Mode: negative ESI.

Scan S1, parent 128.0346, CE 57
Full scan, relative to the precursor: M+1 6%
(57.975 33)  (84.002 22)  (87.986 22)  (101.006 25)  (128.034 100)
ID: Best ion formula, uncertain: C5H6NO3-. A better scan would help confirm this. Much of the strong signal is not assigned to this ion. Retention 0.7 min.

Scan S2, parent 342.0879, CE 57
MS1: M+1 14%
(51.968 5)  (72.922 5)  (116.071 7)(C5H10NO2-)  (129.102 8)(C6H13N2O-)  (134.047 100)  (168.213 5)  (267.288 5)
ID: Composition C12H16N5O5S-; not identified further. A better scan would help confirm this. (p = 0.97). Retention 0.8 min.
Chance of each structure for C11H15N5O3S [M+HCOO]-: 5'-methylthioadenosine, CSCC1OC(n2cnc3c(N)ncnc32)C(O)C1O 0.20; none of these 0.80

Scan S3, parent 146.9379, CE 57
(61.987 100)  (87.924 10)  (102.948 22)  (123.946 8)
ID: Likely inorganic or metal-containing ion. (p = 0.80) The spectrum may be mixed. Retention 0.7 min.

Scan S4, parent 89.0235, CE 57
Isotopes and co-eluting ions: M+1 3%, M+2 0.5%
(59.013 100)(C2H3O2- (CH2O lost))  (89.023 35)(C3H5O3- precursor)
ID: Best ion formula, uncertain: C3H5O3-. (p = 0.54). Retention 0.7 min.
Chance of each structure for C3H6O3 [M-H]-: 3-hydroxypropionic acid, O=C(O)CCO 0.18; Methoxyacetic acid, COCC(=O)O 0.04; none of these 0.78

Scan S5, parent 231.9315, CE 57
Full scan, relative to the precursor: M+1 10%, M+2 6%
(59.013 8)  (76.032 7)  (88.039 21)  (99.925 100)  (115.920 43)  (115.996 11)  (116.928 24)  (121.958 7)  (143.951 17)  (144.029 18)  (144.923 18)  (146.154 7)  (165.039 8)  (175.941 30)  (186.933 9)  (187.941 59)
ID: Likely inorganic or metal-containing ion. (p = 0.80). Retention 0.8 min.

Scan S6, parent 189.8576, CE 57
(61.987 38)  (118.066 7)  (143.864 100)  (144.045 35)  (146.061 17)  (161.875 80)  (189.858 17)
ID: Likely inorganic or metal-containing ion. (p = 0.80). Retention 0.7 min.

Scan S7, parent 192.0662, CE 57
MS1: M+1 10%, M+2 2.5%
(56.034 5)  (61.987 16)  (73.987 5)(CNO3-)  (74.024 36)(C2H4NO2-)  (91.054 19)(C7H7-)  (112.011 7)  (125.091 5)  (135.044 9)(C8H7O2- (C2H3NO lost))  (145.862 43)  (147.045 20)(C9H7O2- (CH3NO lost))  (148.076 8)(C9H10NO- (CO2 lost))  (163.873 35)  (192.066 100)(C10H10NO3- precursor)
ID: Composition C10H10NO3-; not identified further. Class: Carboxylic acids and derivatives. (p = 0.99). Retention 0.7 min.

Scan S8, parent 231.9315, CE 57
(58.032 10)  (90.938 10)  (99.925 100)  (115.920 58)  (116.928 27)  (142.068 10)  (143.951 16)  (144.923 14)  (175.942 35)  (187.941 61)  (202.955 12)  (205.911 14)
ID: Likely inorganic or metal-containing ion. (p = 0.80). Retention 0.9 min.

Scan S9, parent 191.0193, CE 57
(57.033 6)(C3H5O-)  (58.958 7)  (80.964 4)  (85.029 27)(C4H5O2-)  (87.008 45)(C3H3O3-)  (87.924 19)  (102.948 100)  (103.919 5)  (111.008 98)(C5H3O3- (CH4O4 lost))  (123.946 9)  (129.019 6)(C5H5O4- (CH2O3 lost))  (143.054 5)  (146.938 36)  (149.046 5)  (191.019 16)(C6H7O7- precursor)
ID: Best structure, with high confidence: Citric acid, O=C(O)CC(O)(CC(=O)O)C(=O)O (C6H8O7, [M-H]-). (p = 0.93) The spectrum may be mixed. Retention 0.8 min.
Chance of each structure for C6H8O7 [M-H]-: Citric acid, O=C(O)CC(O)(CC(=O)O)C(=O)O 0.93; none of these 0.07

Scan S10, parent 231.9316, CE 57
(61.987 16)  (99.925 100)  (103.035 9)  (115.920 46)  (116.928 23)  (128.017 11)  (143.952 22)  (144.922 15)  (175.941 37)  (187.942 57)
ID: Likely inorganic or metal-containing ion. (p = 0.80). Retention 0.7 min.

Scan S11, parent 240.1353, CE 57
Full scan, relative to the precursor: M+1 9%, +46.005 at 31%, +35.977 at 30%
(84.008 6)(C3H2NO2-)  (155.083 8)  (159.032 11)  (160.040 43)  (169.098 22)(C8H13N2O2- (C3H5NO lost))  (181.098 16)(C9H13N2O2- (C2H5NO lost))  (222.125 47)(C11H16N3O2- (H2O lost))  (240.135 100)(C11H18N3O3- precursor)
ID: [M-H]- of C11H19N3O3; a weak lead is CC(C)CC1NC(=O)C(CCC(N)=O)NC1=O or something close to it. (p = 0.57). Retention 0.9 min.
Chance of each structure for C11H19N3O3 [M-H]-: CC(C)CC1NC(=O)C(CCC(N)=O)NC1=O 0.57; 3-(5-butan-2-yl-3,6-dioxopiperazin-2-yl)propanamide, CCC(C)C1NC(=O)C(CCC(N)=O)NC1=O (in silico) 0.04; none of these 0.39

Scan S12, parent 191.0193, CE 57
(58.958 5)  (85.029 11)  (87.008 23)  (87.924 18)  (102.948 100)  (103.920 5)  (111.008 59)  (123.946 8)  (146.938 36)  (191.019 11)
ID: Composition C6H7O7-; not identified further. Much of the strong signal is not assigned to this ion. The spectrum may be mixed. Retention 0.7 min.

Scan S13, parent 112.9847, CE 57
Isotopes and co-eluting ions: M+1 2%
(68.995 100)(CF3- (CO2 lost))  (97.929 5)  (112.985 4)(C2F3O2- precursor)
ID: [M-H]- of C2HF3O2, probably Trifluoroacetic acid, O=C(O)C(F)(F)F. (p = 0.82). Retention 0.7 min.
Chance of each structure for C2HF3O2 [M-H]-: Trifluoroacetic acid, O=C(O)C(F)(F)F 0.82; none of these 0.18

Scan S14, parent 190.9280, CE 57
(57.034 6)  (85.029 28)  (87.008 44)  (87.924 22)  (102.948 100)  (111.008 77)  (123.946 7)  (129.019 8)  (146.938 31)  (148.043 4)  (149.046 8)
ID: Likely inorganic or metal-containing ion. (p = 0.80) The spectrum may be mixed. Retention 0.9 min.

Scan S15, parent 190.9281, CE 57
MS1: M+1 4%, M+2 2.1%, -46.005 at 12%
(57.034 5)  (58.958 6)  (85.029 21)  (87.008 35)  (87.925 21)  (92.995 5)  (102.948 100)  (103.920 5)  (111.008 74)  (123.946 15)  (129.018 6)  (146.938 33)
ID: Likely inorganic or metal-containing ion. (p = 0.80). Retention 0.8 min.

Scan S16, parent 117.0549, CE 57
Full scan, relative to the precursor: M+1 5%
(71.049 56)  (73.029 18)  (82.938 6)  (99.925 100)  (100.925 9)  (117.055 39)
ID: Composition C5H9O3-; not identified further. Retention 0.7 min.

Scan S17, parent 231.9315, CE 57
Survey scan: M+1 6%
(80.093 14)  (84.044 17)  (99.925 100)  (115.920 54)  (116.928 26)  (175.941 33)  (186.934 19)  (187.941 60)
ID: Likely inorganic or metal-containing ion. (p = 0.80). Retention 0.7 min.

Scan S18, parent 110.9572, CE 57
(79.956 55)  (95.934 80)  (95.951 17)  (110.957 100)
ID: Tentatively (sulfanylsulfonyl)methane, CS(=O)(=O)S (CH4O2S2, [M-H]-). (p = 0.52) The spectrum may be mixed. Retention 0.7 min.
Chance of each structure for CH4O2S2 [M-H]-: (sulfanylsulfonyl)methane, CS(=O)(=O)S 0.52; sulfinosulfanylmethane, CSS(=O)O 0.14; none of these 0.34

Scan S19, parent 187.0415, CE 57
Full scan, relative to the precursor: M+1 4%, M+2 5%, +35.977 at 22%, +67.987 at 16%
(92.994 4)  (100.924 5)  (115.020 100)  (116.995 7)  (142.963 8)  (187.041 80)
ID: Ranked ion formulas (unconfirmed): C8H11O3S- (51% of fragment height). Retention 0.7 min.

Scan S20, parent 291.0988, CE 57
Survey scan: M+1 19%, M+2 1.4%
(88.039 30)(C3H6NO2-)  (102.055 4)(C4H8NO2-)  (114.055 4)(C5H8NO2-)  (116.050 11)(C8H6N-)  (130.065 10)(C9H8N-)  (131.037 19)  (132.045 8)(C8H6NO-)  (132.081 10)(C9H10N-)  (158.061 3)(C10H8NO-)  (175.087 6)(C10H11N2O-)  (185.108 7)(C12H13N2-)  (203.119 43)(C12H15N2O- (C2O4 lost))  (229.097 3)(C13H13N2O2- (CH2O3 lost))  (247.109 57)(C13H15N2O3- (CO2 lost))  (291.099 100)(C14H15N2O5- precursor)
ID: Best ion formula, uncertain: C14H15N2O5-. (p = 0.56). Retention 0.9 min.

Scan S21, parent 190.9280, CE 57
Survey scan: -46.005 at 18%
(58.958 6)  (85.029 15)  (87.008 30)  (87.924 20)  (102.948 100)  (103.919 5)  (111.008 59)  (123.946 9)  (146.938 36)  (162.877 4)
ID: Likely inorganic or metal-containing ion. (p = 0.80). Retention 0.7 min.

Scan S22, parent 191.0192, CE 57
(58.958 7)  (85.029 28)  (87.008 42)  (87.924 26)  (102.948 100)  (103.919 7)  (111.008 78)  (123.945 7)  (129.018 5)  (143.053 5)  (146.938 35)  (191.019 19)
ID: Best structure, with high confidence: Citric acid, O=C(O)CC(O)(CC(=O)O)C(=O)O (C6H8O7, [M-H]-). The spectrum may be mixed. Retention 0.9 min.

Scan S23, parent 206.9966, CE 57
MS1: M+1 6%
(79.956 17)  (80.964 100)(HO3S-)  (206.996 31)(C6H7O6S- precursor)
ID: Best ion formula, uncertain: C6H7O6S-. (p = 0.89). Retention 0.9 min.
Chance of each structure for C6H8O6S [M-H]-: furaneol sulfate, CC1=C(OS(=O)(=O)O)C(=O)C(C)O1 0.27; 2-(2,5-dioxooxolan-3-yl)ethanesulfonic acid, O=C1CC(CCS(=O)(=O)O)C(=O)O1 0.07; 2,7-dioxooxepane-4-sulfonic acid, O=C1CCC(S(=O)(=O)O)CC(=O)O1 0.06; none of these 0.60

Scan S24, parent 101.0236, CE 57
(55.018 94)(C3H3O- (CH2O2 lost))  (83.013 100)(C4H3O2- (H2O lost))  (84.949 70)
ID: Best ion formula, uncertain: C4H5O3-. (p = 0.89). Retention 0.7 min.

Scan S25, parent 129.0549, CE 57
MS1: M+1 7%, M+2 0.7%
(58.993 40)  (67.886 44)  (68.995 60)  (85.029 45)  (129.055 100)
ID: Likely formula C6H10O3 ([M-H]-, ion C6H9O3-). Retention 0.7 min.

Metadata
Instrument: Thermo Q Exactive HF hybrid Orbitrap
Sample metadata: dose: 20 µM; run type: medium control; medium: Brain Heart Infusion; material: bacterial growth medium; sample source: bacterial growth media; chromatography: HILIC; ACQUITY UPLC BEH Amide (150 x 2.1mm,1.7um)
Project: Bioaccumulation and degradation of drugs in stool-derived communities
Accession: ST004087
